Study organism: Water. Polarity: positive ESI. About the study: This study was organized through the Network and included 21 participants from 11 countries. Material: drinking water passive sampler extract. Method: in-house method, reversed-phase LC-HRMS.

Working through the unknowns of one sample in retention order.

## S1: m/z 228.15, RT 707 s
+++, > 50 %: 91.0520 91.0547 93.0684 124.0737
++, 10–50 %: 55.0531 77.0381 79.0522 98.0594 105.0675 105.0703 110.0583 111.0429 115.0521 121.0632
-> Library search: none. No formula scored well. Small ions: 105.0703 C8H9+, 91.0547 C7H7+. Possible markers: 91.0547 (benzyl or tropylium).

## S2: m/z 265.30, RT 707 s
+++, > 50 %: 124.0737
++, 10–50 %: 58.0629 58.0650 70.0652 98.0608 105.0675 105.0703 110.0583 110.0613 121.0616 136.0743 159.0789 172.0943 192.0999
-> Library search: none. No formula scored well. Small ions: 58.0650 C3H8N+.

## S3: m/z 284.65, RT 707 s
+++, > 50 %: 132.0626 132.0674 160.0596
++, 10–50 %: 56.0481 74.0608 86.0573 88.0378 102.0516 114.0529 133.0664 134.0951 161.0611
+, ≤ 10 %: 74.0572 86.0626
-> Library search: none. No formula scored well.

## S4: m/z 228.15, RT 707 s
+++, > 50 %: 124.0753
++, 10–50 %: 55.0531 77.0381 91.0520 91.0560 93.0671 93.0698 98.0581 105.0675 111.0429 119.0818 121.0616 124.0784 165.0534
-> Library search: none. No formula scored well. Small ions: 93.0698 C7H9+.

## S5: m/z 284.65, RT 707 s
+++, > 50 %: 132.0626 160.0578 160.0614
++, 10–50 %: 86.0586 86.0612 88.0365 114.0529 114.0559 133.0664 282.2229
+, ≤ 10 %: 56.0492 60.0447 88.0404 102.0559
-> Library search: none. No formula scored well. Small ions: 60.0447 C2H6NO+, 56.0492 C3H6N+.

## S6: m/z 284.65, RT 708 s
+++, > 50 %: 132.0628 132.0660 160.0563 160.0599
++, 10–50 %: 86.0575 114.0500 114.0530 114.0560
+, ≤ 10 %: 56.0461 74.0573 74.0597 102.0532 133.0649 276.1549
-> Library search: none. No formula scored well. Small ions: 74.0597 C3H8NO+.

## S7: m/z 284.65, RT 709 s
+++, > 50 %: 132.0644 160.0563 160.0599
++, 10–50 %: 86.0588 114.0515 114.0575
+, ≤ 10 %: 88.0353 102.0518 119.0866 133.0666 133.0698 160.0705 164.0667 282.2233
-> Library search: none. No formula scored well.

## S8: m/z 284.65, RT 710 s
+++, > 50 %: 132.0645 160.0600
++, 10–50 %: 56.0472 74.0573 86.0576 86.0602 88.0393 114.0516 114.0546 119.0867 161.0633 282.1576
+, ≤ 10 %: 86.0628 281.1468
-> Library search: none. No formula scored well.

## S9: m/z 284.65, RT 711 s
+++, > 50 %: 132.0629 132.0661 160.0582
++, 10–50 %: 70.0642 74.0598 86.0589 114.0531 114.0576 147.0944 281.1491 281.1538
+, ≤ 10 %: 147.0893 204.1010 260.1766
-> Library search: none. No formula scored well. Small ions: 74.0598 C3H8NO+.

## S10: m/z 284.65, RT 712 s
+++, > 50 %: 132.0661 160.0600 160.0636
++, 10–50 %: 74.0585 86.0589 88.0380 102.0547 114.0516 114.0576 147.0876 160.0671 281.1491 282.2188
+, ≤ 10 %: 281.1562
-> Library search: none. No formula scored well.

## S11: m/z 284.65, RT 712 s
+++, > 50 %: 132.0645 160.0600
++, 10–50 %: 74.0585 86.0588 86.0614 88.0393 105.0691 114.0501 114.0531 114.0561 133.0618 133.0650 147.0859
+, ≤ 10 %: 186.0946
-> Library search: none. No formula scored well.

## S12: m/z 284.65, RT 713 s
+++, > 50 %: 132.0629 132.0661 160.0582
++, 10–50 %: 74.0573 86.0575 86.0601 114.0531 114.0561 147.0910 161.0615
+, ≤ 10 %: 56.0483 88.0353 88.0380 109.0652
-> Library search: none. No formula scored well.

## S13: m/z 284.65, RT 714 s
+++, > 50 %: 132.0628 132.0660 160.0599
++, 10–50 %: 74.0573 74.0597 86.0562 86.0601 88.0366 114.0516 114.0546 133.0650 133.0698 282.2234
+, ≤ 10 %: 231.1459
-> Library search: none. No formula scored well. Small ions: 74.0597 C3H8NO+.

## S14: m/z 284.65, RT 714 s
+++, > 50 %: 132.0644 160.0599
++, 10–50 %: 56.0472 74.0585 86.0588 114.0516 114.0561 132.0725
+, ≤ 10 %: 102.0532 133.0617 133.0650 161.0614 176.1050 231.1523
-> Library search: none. No formula scored well.

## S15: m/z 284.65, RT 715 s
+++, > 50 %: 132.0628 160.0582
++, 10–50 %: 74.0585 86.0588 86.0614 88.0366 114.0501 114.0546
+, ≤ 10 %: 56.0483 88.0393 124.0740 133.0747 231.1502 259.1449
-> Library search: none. No formula scored well.
